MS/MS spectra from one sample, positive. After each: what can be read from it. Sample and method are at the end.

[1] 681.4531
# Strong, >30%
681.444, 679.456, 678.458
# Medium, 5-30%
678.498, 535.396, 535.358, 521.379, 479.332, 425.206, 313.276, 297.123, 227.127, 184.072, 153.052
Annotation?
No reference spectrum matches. No formula scored well. Precursor loses C6H10O4 to 535.396. It comes off at 8.7 min.

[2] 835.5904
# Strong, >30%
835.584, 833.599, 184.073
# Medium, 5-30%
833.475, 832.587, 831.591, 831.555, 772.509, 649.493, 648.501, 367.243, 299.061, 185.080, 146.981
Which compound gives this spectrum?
Ion formula probably C47H84N2O8P+. It comes off at 9.0 min.

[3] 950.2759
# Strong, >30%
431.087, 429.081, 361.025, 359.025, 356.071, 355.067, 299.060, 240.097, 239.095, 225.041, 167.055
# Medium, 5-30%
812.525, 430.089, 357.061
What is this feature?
Likely siloxane background ion. It comes off at 10.8 min.

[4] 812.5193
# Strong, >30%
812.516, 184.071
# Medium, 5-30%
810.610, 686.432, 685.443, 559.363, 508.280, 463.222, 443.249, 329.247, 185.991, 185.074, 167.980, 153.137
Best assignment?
Fragments: 508.280 C27H43NO6P+, 463.222 C25H36O6P+, 329.247 C22H33O2+. Ion formula probably C47H75NO8P+. It comes off at 9.8 min.

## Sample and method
Source given for the study: animalia
Instrument: maXis
Preparation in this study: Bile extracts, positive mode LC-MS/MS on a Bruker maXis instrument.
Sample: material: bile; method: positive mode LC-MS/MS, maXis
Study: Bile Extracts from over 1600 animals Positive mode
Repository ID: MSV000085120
